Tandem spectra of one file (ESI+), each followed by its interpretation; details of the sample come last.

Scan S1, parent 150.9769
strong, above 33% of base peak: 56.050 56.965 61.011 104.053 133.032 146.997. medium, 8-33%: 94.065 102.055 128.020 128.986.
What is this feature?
Formula: undetermined. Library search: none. Observed at 0.3 min.

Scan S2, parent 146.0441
strong, above 33% of base peak: 56.050 [C3H6N+ loss of C2H2O4] 58.066 [C3H8N+ loss of C2O4] 60.045 [C2H6NO+ loss of C3H2O3] 88.039 [C3H6NO2+ loss of C2H2O2] 102.055 [C4H8NO2+ loss of CO2] 119.049. medium, 8-33%: 91.054. weak, below 8%: 72.081 86.096 87.044 [C4H7O2+ loss of CHNO2].
What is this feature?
Tentative composition C5H8NO4+. Observed at 0.5 min.

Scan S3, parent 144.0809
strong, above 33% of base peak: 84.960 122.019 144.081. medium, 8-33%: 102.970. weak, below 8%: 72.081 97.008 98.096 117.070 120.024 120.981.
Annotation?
Tentative composition C10H10N+. This spectrum alone may not be enough to confirm it. Some main peaks are unassigned, so the spectrum may be mixed. Observed at 1.6 min.

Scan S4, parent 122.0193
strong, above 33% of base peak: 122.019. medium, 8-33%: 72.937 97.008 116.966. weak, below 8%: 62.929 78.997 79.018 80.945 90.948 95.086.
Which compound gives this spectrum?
Formula: undetermined. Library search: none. Observed at 2.5 min.

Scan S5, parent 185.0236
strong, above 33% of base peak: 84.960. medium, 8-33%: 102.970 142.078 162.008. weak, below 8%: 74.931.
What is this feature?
Reads as inorganic or metal-containing ion. Observed at 4.8 min.

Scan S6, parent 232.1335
strong, above 33% of base peak: 203.094 [C12H13NO2+•] 232.133 [C14H18NO2+ (precursor)]. medium, 8-33%: 204.102 [C12H14NO2+ loss of C2H4]. weak, below 8%: 143.175 162.149 167.950 188.071 [C11H10NO2+ loss of C3H8].
Which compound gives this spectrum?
[M+H]+ of C14H17NO2, probably 7-Diethylamino-4-methylcoumarin, CCN(CC)c1ccc2c(C)cc(=O)oc2c1. Likely class: Coumarins and derivatives. Observed at 5.3 min.
Chance of each structure for C14H17NO2 [M+H]+: 7-Diethylamino-4-methylcoumarin, CCN(CC)c1ccc2c(C)cc(=O)oc2c1: 0.85 | something else: 0.15

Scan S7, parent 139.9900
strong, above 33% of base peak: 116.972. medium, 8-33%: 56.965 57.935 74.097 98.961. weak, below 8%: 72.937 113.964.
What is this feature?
Reads as inorganic or metal-containing ion. Observed at 5.5 min.

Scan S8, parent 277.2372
strong, above 33% of base peak: 57.070 [C4H9+] 67.055 [C5H7+] 71.086 [C5H11+] 81.070 [C6H9+ loss of C9H24O4] 89.060 93.070 [C7H9+ loss of C8H24O4] 95.086 [C7H11+ loss of C8H22O4] 109.065 [C7H9O+ loss of C8H24O3] 121.101 [C9H13+ loss of C6H20O4] 133.102 [C10H13+ loss of C5H20O4].
What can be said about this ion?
Likely formula C15H32O4 ([M+H]+, ion C15H33O4+). Observed at 5.9 min.

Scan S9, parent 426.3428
strong, above 33% of base peak: 71.086 [C5H11+] 89.060 [C4H9O2+] 133.086 [C6H13O3+]. medium, 8-33%: 57.070 [C4H9+] 85.101 [C6H13+] 177.112 [C8H17O4+] 215.202 283.174 [C12H27O7+ loss of C9H21N] 409.316 [C21H45O7+ loss of NH3]. weak, below 8%: 129.054 [C6H9O3+].
Identity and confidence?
Tentatively CCCCCCCCCOCCOCCOCCOCCOCCOCCO or a related isomer (C21H44O7, [M+NH4]+). Observed at 5.9 min.
Chance of each structure for C21H44O7 [M+NH4]+: CCCCCCCCCOCCOCCOCCOCCOCCOCCO: 0.37 | CC(C)CCCCCCOCCOCCOCCOCCOCCOCCO (in silico): 0.04 | something else: 0.59

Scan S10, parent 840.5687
strong, above 33% of base peak: 57.070 [C4H9+] 89.060 [C4H9O2+] 133.086 [C6H13O3+]. medium, 8-33%: 87.044 [C4H7O2+] 121.065 [C8H9O+] 147.080 [C10H11O+] 233.190 [C16H25O+] 277.216 [C18H29O2+]. weak, below 8%: 175.097 [C8H15O4+] 177.112 [C8H17O4+].
What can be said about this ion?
[M+NH4]+ of C42H78O15, probably Triton X-100.14, CC(C)(C)CC(C)(C)c1ccc(OCCOCCOCCOCCOCCOCCOCCOCCOCCOCCOCCOCCOCCOCCO)cc1. Likely class: Benzene and substituted derivatives. Observed at 6.4 min.
Chance of each structure for C42H78O15 [M+NH4]+: Triton X-100.14, CC(C)(C)CC(C)(C)c1ccc(OCCOCCOCCOCCOCCOCCOCCOCCOCCOCCOCCOCCOCCOCCO)cc1: 0.76 | CCCCCCCCc1ccc(OCCOCCOCCOCCOCCOCCOCCOCCOCCOCCOCCOCCOCCOCCO)cc1: 0.03 | something else: 0.21

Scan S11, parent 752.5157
strong, above 33% of base peak: 57.070 [C4H9+] 89.060 [C4H9O2+] 133.086 [C6H13O3+]. medium, 8-33%: 87.044 [C4H7O2+] 121.065 [C8H9O+] 147.080 [C10H11O+] 177.112 [C8H17O4+] 233.190 [C16H25O+] 277.216 [C18H29O2+]. weak, below 8%: 131.071 [C6H11O3+].
What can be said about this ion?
[M+NH4]+ of C38H70O13, probably CC(C)(C)CC(C)(C)c1ccc(OCCOCCOCCOCCOCCOCCOCCOCCOCCOCCOCCOCCO)cc1. Likely class: Benzene and substituted derivatives. Observed at 6.4 min.
Chance of each structure for C38H70O13 [M+NH4]+: CC(C)(C)CC(C)(C)c1ccc(OCCOCCOCCOCCOCCOCCOCCOCCOCCOCCOCCOCCO)cc1: 0.75 | CCCCCCCCc1ccc(OCCOCCOCCOCCOCCOCCOCCOCCOCCOCCOCCOCCO)cc1: 0.04 | something else: 0.21

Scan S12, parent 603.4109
strong, above 33% of base peak: 57.070 [C4H9+] 89.060 [C4H9O2+] 133.086 [C6H13O3+]. medium, 8-33%: 87.044 [C4H7O2+] 121.065 [C8H9O+] 147.080 [C10H11O+] 165.091 [C10H13O2+] 233.190 [C16H25O+] 277.216 [C18H29O2+]. weak, below 8%: 177.112 [C8H17O4+].
Annotation?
[M+H]+ of C32H58O10; best candidate, uncertain: Igepal CA, CC(C)(C)CC(C)(C)c1ccc(OCCOCCOCCOCCOCCOCCOCCOCCOCCO)cc1. Observed at 6.4 min.
Chance of each structure for C32H58O10 [M+H]+: Igepal CA, CC(C)(C)CC(C)(C)c1ccc(OCCOCCOCCOCCOCCOCCOCCOCCOCCO)cc1: 0.56 | something else: 0.44

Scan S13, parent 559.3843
strong, above 33% of base peak: 57.070 [C4H9+] 89.060 [C4H9O2+] 121.065 [C8H9O+] 133.086 [C6H13O3+]. medium, 8-33%: 87.044 [C4H7O2+] 147.081 [C10H11O+] 165.091 [C10H13O2+] 233.190 [C16H25O+] 277.215 [C18H29O2+]. weak, below 8%: 177.112 [C8H17O4+].
What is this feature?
[M+H]+ of C30H54O9, probably Anapoe-X-114, CC(C)(C)CC(C)(C)c1ccc(OCCOCCOCCOCCOCCOCCOCCOCCO)cc1. Observed at 6.4 min.
Chance of each structure for C30H54O9 [M+H]+: Anapoe-X-114, CC(C)(C)CC(C)(C)c1ccc(OCCOCCOCCOCCOCCOCCOCCOCCO)cc1: 0.70 | something else: 0.30

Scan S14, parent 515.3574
strong, above 33% of base peak: 57.070 [C4H9+] 89.060 121.065 [C8H9O+] 133.086. medium, 8-33%: 147.080 [C10H11O+] 165.091 [C10H13O2+] 177.112 209.117 [C12H17O3+] 233.190 [C16H25O+] 277.215 [C18H29O2+].
Which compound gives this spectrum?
[M+H]+ of C28H50O8, probably CC(C)(C)CC(C)(C)c1ccc(OCCOCCOCCOCCOCCOCCOCCO)cc1. Observed at 6.4 min.
Chance of each structure for C28H50O8 [M+H]+: CC(C)(C)CC(C)(C)c1ccc(OCCOCCOCCOCCOCCOCCOCCO)cc1: 0.72 | something else: 0.28

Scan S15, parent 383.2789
strong, above 33% of base peak: 57.070 [C4H9+] 89.060 121.065 [C8H9O+] 165.091 [C10H13O2+] 271.154 [C14H23O5+ loss of C8H16]. medium, 8-33%: 93.070 [C7H9+] 133.086 147.080 [C10H11O+]. weak, below 8%: 233.189 [C16H25O+ loss of C6H14O4] 277.218.
Annotation?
[M+H]+ of C22H38O5, probably Triton X-45(n=4), CC(C)(C)CC(C)(C)c1ccc(OCCOCCOCCOCCO)cc1. Observed at 6.5 min.
Chance of each structure for C22H38O5 [M+H]+: Triton X-45(n=4), CC(C)(C)CC(C)(C)c1ccc(OCCOCCOCCOCCO)cc1: 0.77 | something else: 0.23

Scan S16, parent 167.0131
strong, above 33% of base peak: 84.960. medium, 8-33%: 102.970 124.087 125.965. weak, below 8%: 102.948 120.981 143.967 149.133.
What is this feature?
Reads as inorganic or metal-containing ion. Observed at 7.0 min.

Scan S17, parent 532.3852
strong, above 33% of base peak: 57.070 [C4H9+] 89.060 121.065 [C8H9O+] 133.086. medium, 8-33%: 165.090 [C10H13O2+] 233.190 [C16H25O+] 277.216 [C18H29O2+] 328.390 403.234 509.439.
What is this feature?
[M+NH4]+ of C28H50O8, probably CC(C)(C)CC(C)(C)c1ccc(OCCOCCOCCOCCOCCOCCOCCO)cc1. Observed at 7.9 min.
Chance of each structure for C28H50O8 [M+NH4]+: CC(C)(C)CC(C)(C)c1ccc(OCCOCCOCCOCCOCCOCCOCCO)cc1: 0.76 | something else: 0.24

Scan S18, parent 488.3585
strong, above 33% of base peak: 57.070 [C4H9+] 89.060 121.065 [C8H9O+] 133.086 165.091 [C10H13O2+]. medium, 8-33%: 177.112 233.190 [C16H25O+] 277.216 359.206 [C18H31O7+ loss of C8H19N]. weak, below 8%: 209.118 [C12H17O3+].
Identity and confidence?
[M+NH4]+ of C26H46O7, probably CC(C)(C)CC(C)(C)c1ccc(OCCOCCOCCOCCOCCOCCO)cc1. Likely class: Benzene and substituted derivatives. Observed at 8.2 min.
Chance of each structure for C26H46O7 [M+NH4]+: CC(C)(C)CC(C)(C)c1ccc(OCCOCCOCCOCCOCCOCCO)cc1: 0.76 | something else: 0.24

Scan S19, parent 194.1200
strong, above 33% of base peak: 135.044 [C8H7O2+ loss of C3H9N] 194.117 [C11H16NO2+ (precursor)]. medium, 8-33%: 58.066 [C3H8N+ loss of C8H8O2] 130.967 148.978. weak, below 8%: 55.026 118.915 155.937.
Which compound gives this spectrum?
Likely formula C11H15NO2 ([M+H]+, ion C11H16NO2+). Observed at 9.2 min.
Chance of each structure for C11H15NO2 [M+H]+: Butyl 4-aminobenzoate, CCCCOC(=O)c1ccc(N)cc1: 0.17 | pentyl pyridine-4-carboxylate, CCCCCOC(=O)c1ccncc1: 0.04 | something else: 0.79

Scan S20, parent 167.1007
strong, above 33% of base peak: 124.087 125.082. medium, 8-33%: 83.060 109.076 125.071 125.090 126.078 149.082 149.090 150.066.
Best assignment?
Tentative composition C8H12N3O+. The selected precursor is its M+1 isotope peak. Observed at 11.8 min.

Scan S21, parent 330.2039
strong, above 33% of base peak: 124.087 [C6H10N3+] 165.113 [C8H13N4+ loss of C8H11N3O] 207.124 [C10H15N4O+ loss of C6H9N3]. medium, 8-33%: 83.061 [C4H7N2+] 148.087 [C8H10N3+ loss of C8H14N4O] 166.097 [C8H12N3O+ loss of C8H12N4]. weak, below 8%: 125.071 [C6H9N2O+] 208.127 230.140 [C12H16N5+ loss of C4H8N2O].
What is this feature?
Tentative composition C16H24N7O+. This ion alone may not settle the call. Observed at 11.8 min.

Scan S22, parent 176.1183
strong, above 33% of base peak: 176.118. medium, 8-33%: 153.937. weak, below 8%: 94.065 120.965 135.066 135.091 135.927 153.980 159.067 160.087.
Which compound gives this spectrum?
The ion is C10H14N3+. This scan alone may not settle the call. Observed at 11.8 min.

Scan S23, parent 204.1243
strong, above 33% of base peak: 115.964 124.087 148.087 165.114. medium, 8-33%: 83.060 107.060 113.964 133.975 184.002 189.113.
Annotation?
By mass alone: 148.087 C8H10N3+, 124.087 C6H10N3+, 107.060 C6H7N2+, 83.060 C4H7N2+. Formula: undetermined. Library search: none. Observed at 11.8 min.

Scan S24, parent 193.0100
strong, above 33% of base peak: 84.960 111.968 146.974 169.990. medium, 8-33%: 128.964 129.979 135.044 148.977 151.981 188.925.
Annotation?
Reads as inorganic or metal-containing ion. Observed at 12.1 min.

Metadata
Sample origin: Mus musculus
Mass spectrometer: Q Exactive
Study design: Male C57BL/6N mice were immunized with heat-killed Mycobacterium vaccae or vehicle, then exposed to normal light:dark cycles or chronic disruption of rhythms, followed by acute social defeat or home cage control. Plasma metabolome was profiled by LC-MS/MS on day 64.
Time: day 64
Latitude and longitude as deposited: 40.10 N, 107.25 W
Strain: C57BL/6N
Material: blood plasma
Setting: chronic disruption of rhythms
Method: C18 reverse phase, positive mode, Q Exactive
Social defeat: no (home cage control)
Treatment: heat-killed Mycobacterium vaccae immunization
Dataset: ONR Primary - plasma
Tags: GNPS, sleep, metabolomics
Repository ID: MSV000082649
